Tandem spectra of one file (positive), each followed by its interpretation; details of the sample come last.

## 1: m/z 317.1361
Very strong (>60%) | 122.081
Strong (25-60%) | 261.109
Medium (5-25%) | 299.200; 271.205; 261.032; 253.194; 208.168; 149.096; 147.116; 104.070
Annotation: Tentative composition C16H22NaO5+. The call may need more than this one scan. Retention 18.6 min.

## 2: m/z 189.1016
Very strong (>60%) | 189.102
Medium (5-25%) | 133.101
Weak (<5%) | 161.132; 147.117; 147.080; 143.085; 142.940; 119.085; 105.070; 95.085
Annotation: Tentative composition C11H13N2O+. Confidence 0.79. Retention 18.6 min.
Structure candidates for C11H12N2O [M+H]+, most likely first: Antipyrine, Cc1cc(=O)n(-c2ccccc2)n1C, p=0.20; not listed, p=0.80
Annotated peaks: 189.102 precursor; 147.080 C10H11O+ (CH2N2 lost); 133.101 C10H13+ (CN2O lost); 119.085 C9H11+ (C2H2N2O lost); 105.070 C8H9+ (C3H4N2O lost); 95.085 C7H11+ (C4H2N2O lost)

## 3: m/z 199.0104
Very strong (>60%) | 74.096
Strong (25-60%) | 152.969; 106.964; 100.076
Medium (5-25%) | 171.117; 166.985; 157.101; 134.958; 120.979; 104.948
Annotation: Reads as nickel adduct ion (NiC4H13O5+). Confidence 0.73. Retention 18.6 min.

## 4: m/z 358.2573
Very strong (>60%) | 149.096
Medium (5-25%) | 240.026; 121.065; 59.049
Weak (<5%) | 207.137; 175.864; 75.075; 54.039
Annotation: Tentative composition C19H36NO5+. A better scan would help confirm this. Confidence 0.71. Retention 18.7 min.
Annotated peaks: 149.096 C10H13O+; 121.065 C8H9O+; 59.049 C3H7O+

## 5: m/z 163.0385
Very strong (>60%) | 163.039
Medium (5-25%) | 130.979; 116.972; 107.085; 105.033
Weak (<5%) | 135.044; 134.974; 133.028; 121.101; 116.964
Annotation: Tentative composition C9H7O3+. Retention 18.7 min.

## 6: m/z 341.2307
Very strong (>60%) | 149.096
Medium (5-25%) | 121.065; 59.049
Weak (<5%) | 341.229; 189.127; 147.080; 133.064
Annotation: Tentative composition C19H33O5+. Confidence 0.69. Retention 18.7 min.
Annotated peaks: 341.229 precursor; 149.096 C10H13O+ (C9H20O4 lost); 121.065 C8H9O+; 59.049 C3H7O+

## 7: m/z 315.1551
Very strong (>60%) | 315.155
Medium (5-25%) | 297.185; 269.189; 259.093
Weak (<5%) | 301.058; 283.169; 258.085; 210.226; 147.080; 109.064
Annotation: Tentative composition C17H24NaO4+. A better scan would help confirm this. Confidence 0.70. Retention 18.7 min.
Annotated peaks: 315.155 precursor; 259.093 C13H16NaO4+ (C4H8 lost); 258.085 C13H15NaO4+•; 147.080 C10H11O+ (C7H13NaO3 lost); 109.064 C7H9O+

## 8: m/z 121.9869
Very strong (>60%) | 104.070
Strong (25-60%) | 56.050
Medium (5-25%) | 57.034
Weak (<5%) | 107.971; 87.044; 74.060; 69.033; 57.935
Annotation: Likely inorganic or metal-containing ion. A better scan would help confirm this. Confidence 0.78. Retention 18.7 min.

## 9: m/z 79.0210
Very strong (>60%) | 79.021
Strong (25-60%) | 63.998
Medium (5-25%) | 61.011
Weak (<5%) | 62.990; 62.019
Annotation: C2H6OS, seen as [M+H]+; assigned to Dimethyl sulfoxide, C[S+](C)[O-]. Confidence 0.90. Retention 18.8 min.
Structure candidates for C2H6OS [M+H]+, most likely first: Dimethyl sulfoxide, C[S+](C)[O-], p=0.90; not listed, p=0.10
Annotated peaks: 79.021 precursor; 61.011 C2H5S+ (H2O lost)

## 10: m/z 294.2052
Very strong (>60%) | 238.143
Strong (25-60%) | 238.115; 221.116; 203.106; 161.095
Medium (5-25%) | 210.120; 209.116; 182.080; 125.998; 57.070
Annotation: Tentative composition C17H28NO3+. Confidence 0.51. Retention 18.8 min.
Annotated peaks: 238.143 C13H20NO3+ (C4H8 lost); 221.116 C13H17O3+ (C4H11N lost); 209.116 C12H17O3+ (C5H11N lost); 182.080 C9H12NO3+ (C8H16 lost); 161.095 C11H13O+ (C6H15NO2 lost); 57.070 C4H9+

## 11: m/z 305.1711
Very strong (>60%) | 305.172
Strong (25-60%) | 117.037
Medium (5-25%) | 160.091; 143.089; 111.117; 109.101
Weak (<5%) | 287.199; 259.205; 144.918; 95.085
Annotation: Tentative composition C16H26NaO4+. Retention 18.8 min.

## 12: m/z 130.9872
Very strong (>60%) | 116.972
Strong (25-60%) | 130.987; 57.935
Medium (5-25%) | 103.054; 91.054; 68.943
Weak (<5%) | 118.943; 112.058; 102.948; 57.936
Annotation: Likely inorganic or metal-containing ion. Confidence 0.80. Retention 18.8 min.

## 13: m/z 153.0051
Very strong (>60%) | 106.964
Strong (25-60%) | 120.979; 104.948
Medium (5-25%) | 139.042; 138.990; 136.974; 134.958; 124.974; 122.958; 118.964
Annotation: Likely inorganic or metal-containing ion. Confidence 0.80. Retention 18.8 min.

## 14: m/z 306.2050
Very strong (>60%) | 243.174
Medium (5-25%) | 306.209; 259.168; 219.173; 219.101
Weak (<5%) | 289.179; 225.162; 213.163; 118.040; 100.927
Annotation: C18H28NO3+; most likely C18H24O3 as [M+NH4]+. No structure assigned. Confidence 0.74. Retention 18.8 min.
Annotated peaks: 306.209 precursor; 289.179 C18H25O3+ (NH3 lost); 259.168 C17H23O2+ (CH5NO lost); 243.174 C17H23O+ (CH5NO2 lost); 219.173 C15H23O+ (C3H5NO2 lost); 219.101 C13H15O3+ (C5H13N lost)

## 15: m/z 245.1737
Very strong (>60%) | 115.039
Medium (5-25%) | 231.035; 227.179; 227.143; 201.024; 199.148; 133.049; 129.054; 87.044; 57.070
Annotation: C13H25O4+; most likely C13H24O4 as [M+H]+. No structure assigned. Class: Fatty Acyls. A better scan would help confirm this. Confidence 0.75. Retention 18.9 min.
Annotated peaks: 133.049 C5H9O4+ (C8H16 lost); 129.054 C6H9O3+ (C7H16O lost); 115.039 C5H7O3+ (C8H18O lost); 87.044 C4H7O2+ (C9H18O2 lost); 57.070 C4H9+ (C9H16O4 lost)

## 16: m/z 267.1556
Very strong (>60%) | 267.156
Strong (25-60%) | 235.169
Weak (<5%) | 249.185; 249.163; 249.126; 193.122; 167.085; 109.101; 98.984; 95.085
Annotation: Tentative composition C13H24NaO4+. Another ion of the same compound would help confirm this. Retention 18.9 min.

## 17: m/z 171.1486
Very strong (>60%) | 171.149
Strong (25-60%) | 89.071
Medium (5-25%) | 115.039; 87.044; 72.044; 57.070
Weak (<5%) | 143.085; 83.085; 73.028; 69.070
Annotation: Tentatively 3-Cyclohexyl-1,1-dimethylurea, CN(C)C(=O)NC1CCCCC1 or a related isomer (C9H18N2O, [M+H]+). Confidence 0.57. Retention 18.9 min.
Structure candidates for C9H18N2O [M+H]+, most likely first: 3-Cyclohexyl-1,1-dimethylurea, CN(C)C(=O)NC1CCCCC1, p=0.25; not listed, p=0.75
Annotated peaks: 171.149 precursor; 89.071 C3H9N2O+ (C6H10 lost); 83.085 C6H11+ (C3H8N2O lost); 72.044 C3H6NO+ (C6H13N lost); 69.070 C5H9+ (C4H10N2O lost); 57.070 C4H9+ (C5H10N2O lost)

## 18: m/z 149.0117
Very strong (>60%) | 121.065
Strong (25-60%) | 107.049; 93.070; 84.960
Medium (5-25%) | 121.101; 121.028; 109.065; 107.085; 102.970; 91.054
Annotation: Neutral losses: C2H6O to 102.970. Formula: undetermined. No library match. Retention 18.9 min.

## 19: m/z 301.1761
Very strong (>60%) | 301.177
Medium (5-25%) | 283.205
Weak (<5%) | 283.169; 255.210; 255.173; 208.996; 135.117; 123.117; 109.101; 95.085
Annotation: By mass alone: 135.117 C10H15+, 123.117 C9H15+, 109.101 C8H13+, 95.085 C7H11+. Formula: undetermined. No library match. Retention 18.9 min.

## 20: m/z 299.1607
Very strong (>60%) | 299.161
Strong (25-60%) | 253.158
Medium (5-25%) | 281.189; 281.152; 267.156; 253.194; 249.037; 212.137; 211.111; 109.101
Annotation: Composition C17H24NaO3+; not identified further. Another ion of the same compound would help confirm this. Retention 18.9 min.

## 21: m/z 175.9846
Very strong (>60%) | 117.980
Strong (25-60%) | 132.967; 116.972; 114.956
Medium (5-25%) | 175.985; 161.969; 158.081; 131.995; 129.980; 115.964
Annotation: Likely inorganic or metal-containing ion. Confidence 0.80. Retention 18.9 min.

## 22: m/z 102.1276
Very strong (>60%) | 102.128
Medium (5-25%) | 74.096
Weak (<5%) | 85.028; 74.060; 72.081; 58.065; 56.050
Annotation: [M+H]+ of C6H15N, probably Triethylamine, CCN(CC)CC. Confidence 0.76. Retention 18.9 min.
Structure candidates for C6H15N [M+H]+, most likely first: Triethylamine, CCN(CC)CC, p=0.76; not listed, p=0.24
Annotated peaks: 102.128 precursor; 74.096 C4H12N+ (C2H4 lost); 72.081 C4H10N+ (C2H6 lost); 58.065 C3H8N+ (C3H8 lost)

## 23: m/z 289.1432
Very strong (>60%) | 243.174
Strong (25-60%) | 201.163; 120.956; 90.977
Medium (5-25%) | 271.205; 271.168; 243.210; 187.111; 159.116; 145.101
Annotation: By mass alone: 159.116 C12H15+, 145.101 C11H13+. Formula: undetermined. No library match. Retention 18.9 min.

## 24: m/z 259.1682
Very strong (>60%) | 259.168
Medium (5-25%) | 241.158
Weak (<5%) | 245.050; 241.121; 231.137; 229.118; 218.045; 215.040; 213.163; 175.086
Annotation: Tentative composition C17H23O2+. Confidence 0.73. Retention 18.9 min.
Annotated peaks: 259.168 precursor; 241.158 C17H21O+ (H2O lost); 231.137 C15H19O2+ (C2H4 lost); 213.163 C16H21+ (CH2O2 lost)

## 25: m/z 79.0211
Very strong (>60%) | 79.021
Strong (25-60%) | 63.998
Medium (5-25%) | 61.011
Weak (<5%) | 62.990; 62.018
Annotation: C2H6OS, seen as [M+H]+; assigned to Dimethyl sulfoxide, C[S+](C)[O-]. Confidence 0.90. Retention 18.9 min.
Structure candidates for C2H6OS [M+H]+, most likely first: Dimethyl sulfoxide, C[S+](C)[O-], p=0.90; not listed, p=0.10
Annotated peaks: 79.021 precursor; 61.011 C2H5S+ (H2O lost)

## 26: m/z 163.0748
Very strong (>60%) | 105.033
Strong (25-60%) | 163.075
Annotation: C10H11O2+; most likely C10H10O2 as [M+H]+. No structure assigned. Confidence 0.88. Retention 18.9 min.
Structure candidates for C10H10O2 [M+H]+, most likely first: Allyl benzoate, C=CCOC(=O)c1ccccc1, p=0.34; Benzoylacetone, CC(=O)CC(=O)c1ccccc1, p=0.15; 1-hexa-1,3,5-triynoxybutan-2-ol, C#CC#CC#COCC(O)CC, p=0.14; not listed, p=0.37
Annotated peaks: 163.075 precursor; 105.033 C7H5O+ (C3H6O lost)

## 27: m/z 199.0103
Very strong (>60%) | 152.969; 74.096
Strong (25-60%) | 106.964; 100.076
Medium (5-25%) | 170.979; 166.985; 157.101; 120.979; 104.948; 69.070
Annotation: Reads as nickel adduct ion (NiC4H13O5+). Confidence 0.73. Retention 19.0 min.

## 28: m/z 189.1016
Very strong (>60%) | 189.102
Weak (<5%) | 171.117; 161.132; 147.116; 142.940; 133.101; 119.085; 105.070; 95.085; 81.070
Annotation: By mass alone: 133.101 C10H13+, 119.085 C9H11+, 105.070 C8H9+, 95.085 C7H11+, 81.070 C6H9+. Formula: undetermined. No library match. Retention 19.0 min.

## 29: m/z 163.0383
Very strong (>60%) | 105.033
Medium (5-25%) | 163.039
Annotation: Tentative composition C9H7O3+. Confidence 0.53. Retention 19.0 min.
Structure candidates for C9H8O4 [M+H-H2O]+, most likely first: 2-benzoyloxyacetic acid, O=C(O)COC(=O)c1ccccc1, p=0.10; not listed, p=0.90
Annotated peaks: 163.039 precursor; 105.033 C7H5O+ (C2H2O2 lost)

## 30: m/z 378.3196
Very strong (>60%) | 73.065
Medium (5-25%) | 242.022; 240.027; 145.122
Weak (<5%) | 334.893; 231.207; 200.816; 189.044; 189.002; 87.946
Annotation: Tentative composition C20H44NO5+. A better scan would help confirm this. Confidence 0.71. Retention 19.0 min.
Structure candidates for C20H40O5 [M+NH4]+, most likely first: 2-hydroxybutyl 9,10-dihydroxyhexadecanoate, CCCCCCC(O)C(O)CCCCCCCC(=O)OCC(O)CC, p=0.15; (3-hydroxy-2-methylpropyl) 9,10-dihydroxyhexadecanoate, CCCCCCC(O)C(O)CCCCCCCC(=O)OCC(C)CO, p=0.10; (3-hydroxy-2-methylpropyl) 10,16-dihydroxyhexadecanoate, CC(CO)COC(=O)CCCCCCCCC(O)CCCCCCO, p=0.05; (3-hydroxy-2-methylpropyl) 9,16-dihydroxyhexadecanoate, CC(CO)COC(=O)CCCCCCCC(O)CCCCCCCO, p=0.05; not listed, p=0.65
Annotated peaks: 145.122 C8H17O2+; 73.065 C4H9O+

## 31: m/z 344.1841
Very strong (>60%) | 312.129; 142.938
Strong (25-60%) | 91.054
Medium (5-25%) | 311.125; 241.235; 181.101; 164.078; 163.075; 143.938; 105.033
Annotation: By mass alone: 91.054 C7H7+. Formula: undetermined. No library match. Retention 19.0 min.

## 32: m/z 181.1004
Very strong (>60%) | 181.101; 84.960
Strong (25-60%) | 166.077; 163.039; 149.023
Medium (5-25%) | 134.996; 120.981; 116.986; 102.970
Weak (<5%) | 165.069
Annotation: Tentative composition C14H13+. Possibly formed in the source. Some main peaks are unassigned, so the spectrum may be mixed. Retention 19.0 min.

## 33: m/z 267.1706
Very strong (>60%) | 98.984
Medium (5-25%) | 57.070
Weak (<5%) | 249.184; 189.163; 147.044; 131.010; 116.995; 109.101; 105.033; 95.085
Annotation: [M+H]+ of C12H27O4P, probably Tributyl phosphate, CCCCOP(=O)(OCCCC)OCCCC. Class: Organic phosphoric acids and derivatives. Confidence 0.79. Retention 19.0 min.
Structure candidates for C12H27O4P [M+H]+, most likely first: Tributyl phosphate, CCCCOP(=O)(OCCCC)OCCCC, p=0.79; not listed, p=0.21
Annotated peaks: 98.984 H4O4P+ (C12H24 lost); 57.070 C4H9+ (*CCCC)

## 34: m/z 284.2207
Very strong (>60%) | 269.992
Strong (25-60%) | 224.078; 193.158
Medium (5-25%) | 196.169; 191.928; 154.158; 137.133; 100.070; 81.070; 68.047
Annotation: Neutral losses: C3H9NO2 to 193.158. By mass alone: 154.158 C10H20N+, 137.133 C10H17+, 81.070 C6H9+. Formula: undetermined. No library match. Retention 19.1 min.

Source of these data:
Mass spectrometer: Q Exactive HF
Method: LC-HRMS Q Exactive HF, positive mode
Extract: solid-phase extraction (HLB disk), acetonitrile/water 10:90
Setting: river, Luxembourg monitoring
Material: river surface water
Title: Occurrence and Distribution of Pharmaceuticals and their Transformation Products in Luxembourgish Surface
